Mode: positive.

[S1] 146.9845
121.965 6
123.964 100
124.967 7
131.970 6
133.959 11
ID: Reads as inorganic or metal-containing ion. (p = 0.80). Elutes at 8.9 min.

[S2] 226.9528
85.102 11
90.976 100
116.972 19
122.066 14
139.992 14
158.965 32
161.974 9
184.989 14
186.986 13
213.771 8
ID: Reads as inorganic or metal-containing ion. (p = 0.80). Elutes at 8.9 min.

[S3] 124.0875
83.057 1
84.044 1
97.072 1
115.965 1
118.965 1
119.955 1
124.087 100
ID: Ion formula C6H10N3+; adduct and structure open. A better scan would help confirm this. Elutes at 8.9 min.

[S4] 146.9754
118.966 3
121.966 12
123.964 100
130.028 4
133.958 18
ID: Reads as inorganic or metal-containing ion. (p = 0.80). Elutes at 9.0 min.

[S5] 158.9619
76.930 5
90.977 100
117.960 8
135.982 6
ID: Reads as inorganic or metal-containing ion. (p = 0.80). Elutes at 9.0 min.

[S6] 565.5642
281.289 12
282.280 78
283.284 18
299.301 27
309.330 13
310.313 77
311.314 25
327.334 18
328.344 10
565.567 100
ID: Tentatively N-[2-(hexadecanoylamino)ethyl]octadecanamide, CCCCCCCCCCCCCCCCCC(=O)NCCNC(=O)CCCCCCCCCCCCCCC or a related isomer (C36H72N2O2, [M+H]+). A better scan would help confirm this. (p = 0.67). Elutes at 9.0 min.
Chance of each structure for C36H72N2O2 [M+H]+: N-[2-(hexadecanoylamino)ethyl]octadecanamide, CCCCCCCCCCCCCCCCCC(=O)NCCNC(=O)CCCCCCCCCCCCCCC (0.67); not listed (0.33)
Assigned peaks: m/z 565.567 precursor; m/z 327.334 C20H43N2O+; m/z 310.313 C20H40NO+; m/z 309.330 C20H41N2+; m/z 282.280 C18H36NO+

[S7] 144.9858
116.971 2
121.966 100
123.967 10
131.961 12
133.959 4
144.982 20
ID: Tentative composition C5H2N2NaS+. Much of the strong signal is not assigned to this ion. Elutes at 9.0 min.

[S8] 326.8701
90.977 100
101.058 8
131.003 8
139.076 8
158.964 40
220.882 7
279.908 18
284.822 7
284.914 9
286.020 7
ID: Reads as inorganic or metal-containing ion. A better scan would help confirm this. (p = 0.74). Elutes at 9.0 min.

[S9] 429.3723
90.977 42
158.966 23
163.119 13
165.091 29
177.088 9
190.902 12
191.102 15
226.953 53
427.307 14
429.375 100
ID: Ion formula C29H49O2+; adduct and structure open. A better scan would help confirm this. Much of the strong signal is not assigned to this ion. Elutes at 9.1 min.

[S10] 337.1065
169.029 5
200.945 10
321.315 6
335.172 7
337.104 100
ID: Tentative composition C20H17O5+. A better scan would help confirm this. Elutes at 9.1 min.

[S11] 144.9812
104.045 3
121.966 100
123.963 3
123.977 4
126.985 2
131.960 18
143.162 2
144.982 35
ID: Reads as inorganic or metal-containing ion. A better scan would help confirm this. (p = 0.65). Elutes at 9.1 min.

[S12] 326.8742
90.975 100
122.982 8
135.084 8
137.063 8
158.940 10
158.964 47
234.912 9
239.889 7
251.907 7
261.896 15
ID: Likely salt cluster ion: C2H4O4Cl2F3Na3K+. A better scan would help confirm this. (p = 0.90). Elutes at 9.1 min.

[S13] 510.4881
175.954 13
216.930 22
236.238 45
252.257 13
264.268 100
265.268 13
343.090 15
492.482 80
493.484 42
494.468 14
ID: Probably Cer 32:1;O2, C32H63NO3, as [M+H]+. (p = 0.76). Elutes at 9.2 min.
Assigned peaks: m/z 492.482 C32H62NO2+ loss of H2O; m/z 264.268 C18H34N+; m/z 236.238 C16H30N+

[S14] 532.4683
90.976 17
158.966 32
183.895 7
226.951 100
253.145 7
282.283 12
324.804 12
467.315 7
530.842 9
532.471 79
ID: Ion formula C32H63NNaO3+; adduct and structure open. Another ion of the same compound would help confirm this. Much of the strong signal is not assigned to this ion. Elutes at 9.2 min.

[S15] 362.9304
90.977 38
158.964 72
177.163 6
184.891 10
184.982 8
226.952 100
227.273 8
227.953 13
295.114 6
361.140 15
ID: Reads as inorganic or metal-containing ion. A better scan would help confirm this. (p = 0.74). Elutes at 9.3 min.

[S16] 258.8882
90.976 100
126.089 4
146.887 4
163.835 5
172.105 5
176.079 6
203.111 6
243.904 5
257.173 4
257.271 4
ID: Likely salt cluster ion: CH5O4Cl2Na3K+. A better scan would help confirm this. (p = 0.93). Elutes at 9.3 min.

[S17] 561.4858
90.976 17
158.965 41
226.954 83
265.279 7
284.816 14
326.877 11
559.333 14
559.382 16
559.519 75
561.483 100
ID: Ion formula C34H66NaO4+; adduct and structure open. Another ion of the same compound would help confirm this. Much of the strong signal is not assigned to this ion. Elutes at 9.3 min.

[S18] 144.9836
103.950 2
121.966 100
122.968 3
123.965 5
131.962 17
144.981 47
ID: Reads as inorganic or metal-containing ion. (p = 0.80). Elutes at 9.3 min.

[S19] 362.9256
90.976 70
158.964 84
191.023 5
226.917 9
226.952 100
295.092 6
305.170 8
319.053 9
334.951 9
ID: Reads as inorganic or metal-containing ion. (p = 0.80). Elutes at 9.4 min.

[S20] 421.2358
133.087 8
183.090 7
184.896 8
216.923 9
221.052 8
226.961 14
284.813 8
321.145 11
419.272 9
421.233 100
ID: Tentative composition C18H39NaO7P+. Elutes at 9.5 min.

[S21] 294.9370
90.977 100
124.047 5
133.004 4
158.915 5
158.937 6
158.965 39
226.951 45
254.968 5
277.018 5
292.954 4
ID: Reads as inorganic or metal-containing ion. (p = 0.80). Elutes at 9.5 min.

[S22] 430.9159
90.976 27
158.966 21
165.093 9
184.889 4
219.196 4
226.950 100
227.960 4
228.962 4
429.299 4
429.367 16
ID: Reads as inorganic or metal-containing ion. (p = 0.80). Elutes at 9.5 min.

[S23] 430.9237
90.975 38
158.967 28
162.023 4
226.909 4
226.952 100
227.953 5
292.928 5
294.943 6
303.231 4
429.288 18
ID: Reads as inorganic or metal-containing ion. (p = 0.80). Elutes at 9.6 min.

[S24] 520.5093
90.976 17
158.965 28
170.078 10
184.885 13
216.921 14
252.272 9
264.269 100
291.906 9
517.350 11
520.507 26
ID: Tentative composition C34H66NO2+. Class: Sphingolipids. (p = 0.87). Elutes at 9.8 min.
Assigned peaks: m/z 520.507 precursor; m/z 264.269 C18H34N+; m/z 252.272 C17H34N+

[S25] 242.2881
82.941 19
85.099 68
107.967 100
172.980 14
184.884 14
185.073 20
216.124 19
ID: Tentative composition C16H36N+. A better scan would help confirm this. Elutes at 9.8 min.

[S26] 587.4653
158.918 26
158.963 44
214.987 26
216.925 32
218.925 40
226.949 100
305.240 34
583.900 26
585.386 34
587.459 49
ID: Tentative composition C37H63O5+. A better scan would help confirm this. Elutes at 9.8 min.

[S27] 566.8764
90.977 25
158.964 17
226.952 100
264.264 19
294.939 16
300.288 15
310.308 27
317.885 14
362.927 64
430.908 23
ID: Reads as inorganic or metal-containing ion. A better scan would help confirm this. (p = 0.61). Elutes at 9.8 min.

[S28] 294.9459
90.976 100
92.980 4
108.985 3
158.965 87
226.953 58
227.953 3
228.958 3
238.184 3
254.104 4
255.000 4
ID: Reads as inorganic or metal-containing ion. (p = 0.80). Elutes at 9.9 min.

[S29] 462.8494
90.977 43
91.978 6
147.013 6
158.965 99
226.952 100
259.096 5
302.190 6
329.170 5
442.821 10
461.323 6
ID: Reads as inorganic or metal-containing ion. (p = 0.80). Elutes at 9.9 min.

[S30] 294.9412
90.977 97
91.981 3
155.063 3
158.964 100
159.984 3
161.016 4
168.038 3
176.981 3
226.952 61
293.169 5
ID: Likely salt cluster ion: C4O4F6Na3+. (p = 0.97). Elutes at 9.9 min.

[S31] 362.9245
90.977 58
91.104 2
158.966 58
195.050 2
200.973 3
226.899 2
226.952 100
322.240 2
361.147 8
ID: Reads as inorganic or metal-containing ion. (p = 0.80). Elutes at 9.9 min.

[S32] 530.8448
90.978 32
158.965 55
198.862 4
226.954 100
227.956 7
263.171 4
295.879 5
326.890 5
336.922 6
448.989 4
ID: Reads as inorganic or metal-containing ion. (p = 0.80). Elutes at 9.9 min.

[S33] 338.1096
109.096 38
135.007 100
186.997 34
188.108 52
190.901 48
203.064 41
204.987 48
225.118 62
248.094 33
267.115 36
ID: Tentative composition C18H18NaO5+. The selected precursor is its M+1 isotope peak. Elutes at 9.9 min.

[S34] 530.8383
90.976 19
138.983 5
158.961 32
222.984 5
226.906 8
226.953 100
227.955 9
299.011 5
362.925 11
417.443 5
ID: Reads as inorganic or metal-containing ion. (p = 0.80). Elutes at 10.0 min.

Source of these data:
Organism: Homo sapiens
Acquired on: impact
Preparation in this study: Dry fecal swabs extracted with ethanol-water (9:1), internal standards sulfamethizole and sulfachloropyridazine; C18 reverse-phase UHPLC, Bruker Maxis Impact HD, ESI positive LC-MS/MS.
Sample metadata: clinical group: healthy; extract: ethanol-water (9:1); method: C18 reverse phase, ESI positive, Maxis Impact HD; material: feces; time: day 12
Dataset: Malawi Legume Study
Accession: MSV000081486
